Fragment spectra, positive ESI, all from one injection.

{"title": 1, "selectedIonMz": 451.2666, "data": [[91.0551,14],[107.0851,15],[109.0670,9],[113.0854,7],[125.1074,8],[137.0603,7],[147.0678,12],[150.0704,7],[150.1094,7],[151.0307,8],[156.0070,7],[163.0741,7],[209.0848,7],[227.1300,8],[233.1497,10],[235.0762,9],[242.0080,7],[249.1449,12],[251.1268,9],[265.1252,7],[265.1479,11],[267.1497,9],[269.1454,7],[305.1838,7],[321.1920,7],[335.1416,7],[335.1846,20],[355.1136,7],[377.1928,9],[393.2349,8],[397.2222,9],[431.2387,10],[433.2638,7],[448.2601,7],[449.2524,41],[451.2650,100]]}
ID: Fragments with one fitting formula: 125.1074 C7H13N2+, 107.0851 C8H11+, 91.0551 C7H7+. RT 3.9 min.

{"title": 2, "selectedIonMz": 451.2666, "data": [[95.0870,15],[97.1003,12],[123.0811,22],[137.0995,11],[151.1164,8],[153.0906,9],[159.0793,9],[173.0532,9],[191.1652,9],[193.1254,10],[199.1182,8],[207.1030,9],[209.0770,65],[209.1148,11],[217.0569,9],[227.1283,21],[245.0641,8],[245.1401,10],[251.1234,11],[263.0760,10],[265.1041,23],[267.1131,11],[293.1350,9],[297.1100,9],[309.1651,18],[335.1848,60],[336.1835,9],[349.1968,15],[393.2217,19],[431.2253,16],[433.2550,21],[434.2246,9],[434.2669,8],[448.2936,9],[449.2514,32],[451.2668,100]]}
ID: Neutral losses: H2O to 433.2550. Fragments with one fitting formula: 123.0811 C8H11O+, 97.1003 C7H13+. RT 4.0 min.

{"title": 3, "selectedIonMz": 285.0215, "data": [[91.0542,4,"C7H7+"],[92.0500,29,"C6H6N+ (*c1ccc(N)cc1)"],[99.0799,6],[108.0447,100,"C6H6NO+"],[108.1159,7],[109.0473,8],[109.0678,7],[110.0590,11,"C4H6N4+•"],[121.9657,5],[123.0811,11],[126.0237,6],[130.0157,13,"C4H5ClN3+ (*Nc1ccc(Cl)nn1)"],[137.0616,9],[139.0512,6,"C6H7N2O2+"],[145.0702,5],[145.0994,4],[149.0964,10],[151.1238,5],[153.0552,6],[154.0686,5],[156.0125,38],[157.0177,7],[158.0027,4,"C4H4N3O2S+"],[160.9877,4],[161.0977,5],[164.1145,6],[169.0856,5],[203.0577,7,"C9H7N4O2+ (loss of CH3ClS)"],[207.1359,6],[209.1096,7],[228.1716,6],[283.1487,7]]}
ID: Likely Sulfachloropyridazine, Nc1ccc(S(=O)(=O)Nc2ccc(Cl)nn2)cc1 (C10H9ClN4O2S, [M+H]+). (p = 0.84). RT 2.6 min.
Ranked candidates for C10H9ClN4O2S [M+H]+: Sulfachloropyridazine, Nc1ccc(S(=O)(=O)Nc2ccc(Cl)nn2)cc1, p=84%; Sulfaclozine, Nc1ccc(S(=O)(=O)Nc2cncc(Cl)n2)cc1, p=5%; none of these, p=11%

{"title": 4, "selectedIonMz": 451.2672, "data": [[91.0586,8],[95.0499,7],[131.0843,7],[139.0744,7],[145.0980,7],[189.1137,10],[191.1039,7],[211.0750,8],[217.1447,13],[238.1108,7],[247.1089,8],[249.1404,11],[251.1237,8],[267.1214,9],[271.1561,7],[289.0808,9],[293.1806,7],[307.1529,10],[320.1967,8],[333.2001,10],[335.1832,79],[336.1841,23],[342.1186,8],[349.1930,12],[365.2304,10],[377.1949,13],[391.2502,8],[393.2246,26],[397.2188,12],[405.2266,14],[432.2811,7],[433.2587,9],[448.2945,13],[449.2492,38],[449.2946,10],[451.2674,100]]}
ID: Neutral losses: H2O to 433.2587, C2H6O to 405.2266. Fragments with one fitting formula: 95.0499 C6H7O+. RT 4.0 min.

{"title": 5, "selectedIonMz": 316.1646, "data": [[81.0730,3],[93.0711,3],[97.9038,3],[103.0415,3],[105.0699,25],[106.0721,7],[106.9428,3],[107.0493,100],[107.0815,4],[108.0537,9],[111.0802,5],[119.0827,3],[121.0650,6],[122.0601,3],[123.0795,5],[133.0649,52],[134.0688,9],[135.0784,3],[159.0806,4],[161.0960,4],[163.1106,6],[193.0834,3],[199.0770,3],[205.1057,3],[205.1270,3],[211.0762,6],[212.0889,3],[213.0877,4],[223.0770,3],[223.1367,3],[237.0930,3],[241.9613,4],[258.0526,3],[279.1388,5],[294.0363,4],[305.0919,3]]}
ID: Tentative formulas, best first: C17H22N3O3+ (score 0.21, explains 76%). Fragments with one fitting formula: 105.0699 C8H9+. RT 3.2 min.

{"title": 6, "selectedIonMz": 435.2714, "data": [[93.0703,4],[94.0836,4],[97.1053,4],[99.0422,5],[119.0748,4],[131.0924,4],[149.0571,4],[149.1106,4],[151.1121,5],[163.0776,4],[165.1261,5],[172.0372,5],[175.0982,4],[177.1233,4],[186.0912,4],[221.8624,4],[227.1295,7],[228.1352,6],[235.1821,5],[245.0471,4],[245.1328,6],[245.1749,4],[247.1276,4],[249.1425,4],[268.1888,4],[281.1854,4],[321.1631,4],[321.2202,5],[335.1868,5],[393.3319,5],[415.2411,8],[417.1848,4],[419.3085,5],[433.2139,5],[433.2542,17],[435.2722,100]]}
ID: Fragments with one fitting formula: 151.1121 C10H15O+, 93.0703 C7H9+. RT 4.5 min.

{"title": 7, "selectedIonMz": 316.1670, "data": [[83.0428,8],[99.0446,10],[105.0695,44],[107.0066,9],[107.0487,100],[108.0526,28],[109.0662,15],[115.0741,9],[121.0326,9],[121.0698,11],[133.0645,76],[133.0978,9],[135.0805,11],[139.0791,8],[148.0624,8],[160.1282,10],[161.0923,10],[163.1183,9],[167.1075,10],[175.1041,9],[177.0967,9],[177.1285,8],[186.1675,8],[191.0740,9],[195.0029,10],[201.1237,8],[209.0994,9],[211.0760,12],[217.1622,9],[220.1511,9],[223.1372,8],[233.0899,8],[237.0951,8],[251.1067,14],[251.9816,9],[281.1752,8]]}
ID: Fragments with one fitting formula: 105.0695 C8H9+, 99.0446 C5H7O2+. RT 3.2 min.

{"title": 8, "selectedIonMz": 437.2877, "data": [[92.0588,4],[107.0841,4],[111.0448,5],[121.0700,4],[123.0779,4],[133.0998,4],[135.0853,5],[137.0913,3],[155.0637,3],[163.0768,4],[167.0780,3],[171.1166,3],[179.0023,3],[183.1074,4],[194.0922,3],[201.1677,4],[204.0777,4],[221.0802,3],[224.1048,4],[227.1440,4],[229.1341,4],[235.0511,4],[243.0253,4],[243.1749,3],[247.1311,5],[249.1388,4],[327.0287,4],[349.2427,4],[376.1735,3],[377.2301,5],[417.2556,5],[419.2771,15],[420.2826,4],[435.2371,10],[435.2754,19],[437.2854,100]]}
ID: Neutral losses: H2O to 419.2771. Fragments with one fitting formula: 171.1166 C13H15+, 111.0448 C6H7O2+. RT 4.0 min.

{"title": 9, "selectedIonMz": 583.3100, "data": [[101.0619,2],[105.0688,2],[125.0959,5,"C8H13O+"],[139.0752,3,"C8H11O2+"],[153.0878,2,"C7H14NaO2+"],[157.0824,3],[173.1327,2,"C13H17+"],[183.0969,4],[189.1155,3],[191.1429,3,"C13H19O+"],[195.1059,2],[197.0735,4],[209.1237,2],[211.0961,9,"C11H15O4+"],[212.0967,3],[213.1116,2,"C11H17O4+"],[227.1272,4,"C12H19O4+"],[245.1376,2],[283.1478,2,"C22H19+"],[349.2050,2],[373.2177,2,"C17H34NaO7+"],[379.2034,2],[387.2318,2],[395.2040,24],[396.2047,3],[409.2211,15],[410.2273,2],[423.1984,8,"C20H32NaO8+"],[424.1953,3],[427.2325,3],[437.2190,3],[463.2919,2,"C23H43O9+"],[580.3632,3],[581.2451,3],[581.2909,2],[583.3077,100,"C28H48NaO11+ precursor"]]}
ID: Tentative composition C28H48NaO11+. RT 4.9 min.

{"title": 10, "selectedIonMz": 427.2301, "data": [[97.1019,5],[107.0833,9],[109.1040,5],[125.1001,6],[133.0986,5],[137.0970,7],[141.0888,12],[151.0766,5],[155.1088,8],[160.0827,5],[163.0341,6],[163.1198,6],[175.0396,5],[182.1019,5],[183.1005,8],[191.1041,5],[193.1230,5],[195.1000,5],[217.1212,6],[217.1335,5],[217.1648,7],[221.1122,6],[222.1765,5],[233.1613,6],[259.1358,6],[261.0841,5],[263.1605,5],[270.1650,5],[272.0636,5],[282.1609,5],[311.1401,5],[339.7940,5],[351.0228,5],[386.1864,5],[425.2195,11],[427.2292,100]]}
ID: Ion formula C20H36NaO8+; adduct and structure open. This ion alone may not settle the call. RT 4.2 min.

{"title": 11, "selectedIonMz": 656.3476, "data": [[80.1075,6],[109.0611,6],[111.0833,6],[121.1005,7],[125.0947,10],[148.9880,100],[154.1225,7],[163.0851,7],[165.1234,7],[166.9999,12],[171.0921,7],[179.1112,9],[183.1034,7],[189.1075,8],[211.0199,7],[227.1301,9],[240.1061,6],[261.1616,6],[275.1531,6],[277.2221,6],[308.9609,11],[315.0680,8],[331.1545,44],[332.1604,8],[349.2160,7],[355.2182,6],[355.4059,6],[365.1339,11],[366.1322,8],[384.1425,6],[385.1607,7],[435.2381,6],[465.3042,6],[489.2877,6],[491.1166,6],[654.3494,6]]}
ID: Fragments with one fitting formula: 165.1234 C6H17N2O3+, 121.1005 C9H13+. RT 5.1 min.

{"title": 12, "selectedIonMz": 561.3292, "data": [[95.0844,14],[97.1002,54],[101.0939,15],[107.0859,30,"C8H11+"],[111.0809,25,"C7H11O+"],[125.0963,100,"C8H13O+"],[129.0915,16,"C7H13O2+"],[139.0753,20,"C8H11O2+"],[147.1169,13,"C11H15+"],[151.1138,12],[153.0896,26],[157.0857,58,"C8H13O3+"],[171.1005,32],[175.0970,68,"C8H15O4+"],[189.1120,69,"C9H17O4+"],[190.1137,15],[213.1118,56,"C11H17O4+"],[227.1288,97,"C12H19O4+"],[228.1314,17],[231.1226,16,"C11H19O5+"],[245.1416,36],[355.2120,67,"C19H31O6+"],[369.2265,38,"C20H33O6+"],[373.2224,63,"C19H33O7+"],[374.2252,22],[383.2071,21,"C20H31O7+"],[387.2361,39,"C20H35O7+"],[397.2212,16,"C21H33O7+"],[401.2150,18,"C20H33O8+"],[402.2147,13],[415.2319,17,"C21H35O8+"],[525.3040,49,"C28H45O9+ (loss of 2 H2O)"],[526.3073,22],[543.3161,27,"C28H47O10+ (loss of H2O)"],[544.3135,13],[559.3190,15]]}
ID: Tentative composition C28H49O11+. RT 4.9 min.

{"title": 13, "selectedIonMz": 715.2755, "data": [[107.0828,4],[135.0781,4],[137.0596,20,"C8H9O2+"],[137.1016,4],[138.0592,4],[145.0286,38,"C9H5O2+"],[149.1324,4],[151.0760,7,"C9H11O2+"],[161.0571,6],[171.0823,6],[174.0689,5],[177.0547,100,"C10H9O3+"],[177.1257,5],[178.0577,18],[183.0669,4],[188.0852,8],[189.0909,12,"C12H13O2+"],[203.1064,16,"C13H15O2+"],[205.1026,4],[207.1383,5,"C13H19O2+"],[209.0890,4],[219.1023,6,"C13H15O3+"],[221.1390,4],[227.1313,5],[247.0593,7,"C13H11O5+"],[265.1393,8],[267.1513,4],[269.1830,5],[294.1783,4],[381.2271,4,"C21H33O6+"],[421.1779,4],[443.2261,4],[459.2651,4],[508.3225,5],[539.3260,7],[559.2989,4]]}
ID: C40H43O12+; most likely C40H42O12 as [M+H]+. No structure assigned. (p = 0.75). RT 5.2 min.
Ranked candidates for C40H42O12 [M+H]+: COc1cc(C=CC(=O)OCC(Cc2ccc(O)c(OC)c2)C(COC(=O)C=Cc2ccc(O)c(OC)c2)Cc2ccc(O)c(OC)c2)ccc1O, p=30%; COc1ccc(C=CC(=O)OCC(Cc2ccc(O)c(OC)c2)C(COC(=O)C=Cc2ccc(O)c(OC)c2)Cc2ccc(O)c(OC)c2)cc1O, p=22%; COc1cc(C=CC(=O)Oc2ccc(CC(CO)C(CO)Cc3ccc(OC(=O)C=Cc4ccc(O)c(OC)c4)c(OC)c3)cc2OC)ccc1O, p=4%; none of these, p=44%

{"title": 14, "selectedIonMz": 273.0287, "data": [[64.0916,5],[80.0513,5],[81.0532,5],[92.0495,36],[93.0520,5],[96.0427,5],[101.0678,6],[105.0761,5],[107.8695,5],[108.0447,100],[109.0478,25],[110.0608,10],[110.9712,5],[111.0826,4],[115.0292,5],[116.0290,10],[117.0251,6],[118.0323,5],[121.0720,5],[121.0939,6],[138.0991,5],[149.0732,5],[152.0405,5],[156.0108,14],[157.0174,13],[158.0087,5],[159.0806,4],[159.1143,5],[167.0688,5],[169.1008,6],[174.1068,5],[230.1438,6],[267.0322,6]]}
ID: Tentative formulas, best first: C8H9N4O5S+ (score 0.53, explains 71%). If right, neutral C8H8N4O5S, [M+H]+. Assuming C8H9N4O5S+: assigned ions: 158.0087 C5H4NO5+, 156.0108 C6H6NO2S+, 110.0608 C6H8NO+, 108.0447 C6H6NO+, 92.0495 C6H6N+. RT 2.4 min.

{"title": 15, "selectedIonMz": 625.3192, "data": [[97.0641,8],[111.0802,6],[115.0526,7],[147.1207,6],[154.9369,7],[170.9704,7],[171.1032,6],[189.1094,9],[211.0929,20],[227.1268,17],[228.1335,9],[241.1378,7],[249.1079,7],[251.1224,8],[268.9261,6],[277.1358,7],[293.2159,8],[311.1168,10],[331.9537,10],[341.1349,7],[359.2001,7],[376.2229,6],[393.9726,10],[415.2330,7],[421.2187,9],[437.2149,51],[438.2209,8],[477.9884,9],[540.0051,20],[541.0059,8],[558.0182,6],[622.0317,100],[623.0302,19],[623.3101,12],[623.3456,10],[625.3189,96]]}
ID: Ion formula C30H50NaO12+; adduct and structure open. RT 5.2 min.

{"title": 16, "selectedIonMz": 345.1704, "data": [[83.0901,4],[85.0277,4],[94.0411,4],[95.0494,9,"C6H7O+"],[99.0430,4],[103.0582,7],[109.0226,4],[128.0668,4],[133.1020,3],[137.0611,15],[138.0313,9],[138.0614,6],[140.0460,25,"C7H8O3+•"],[142.0247,5],[142.0683,4],[147.1209,4],[151.0774,7],[153.0571,4],[154.0682,3],[155.0688,6],[161.0621,4],[163.0751,7,"C10H11O2+"],[171.0663,10,"C8H11O4+"],[175.0734,4],[181.0202,4],[181.0498,100,"C9H9O4+"],[182.0535,22],[183.0520,6],[184.0164,3],[189.1274,3],[191.1044,3],[193.1637,4],[199.9958,4],[211.0751,4],[231.1258,4],[267.0649,4]]}
ID: C20H25O5+; most likely C20H24O5 as [M+H]+. No structure assigned. (p = 0.83). RT 2.9 min.
Ranked candidates for C20H24O5 [M+H]+: 3,4-Divanillyltetrahydrofuran, COc1cc(CC2COCC2Cc2ccc(O)c(OC)c2)ccc1O, p=14%; oleiferin-f, COc1cc(CC(C)C(C)C(O)c2ccc3c(c2)OCO3)ccc1O, p=3%; none of these, p=83%

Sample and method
Species: Homo sapiens
Acquired on: maXis
Preparation in this study: Skin sampled with 50% ethanol-soaked cotton swabs, extracted with 100% methanol, internal standards sulfamethizole and sulfachloropyridazine; reverse-phase C18 LC-MS, ESI positive, maXis Impact HD.
Run details: clinical group: transplant recipients, chronic illness; side: Right; material: hand skin swab; extract: methanol 100%; treatment: immunosuppressant therapy after organ transplant; time: lab visit; method: reverse phase C18, ESI positive, maXis Impact HD
Dataset: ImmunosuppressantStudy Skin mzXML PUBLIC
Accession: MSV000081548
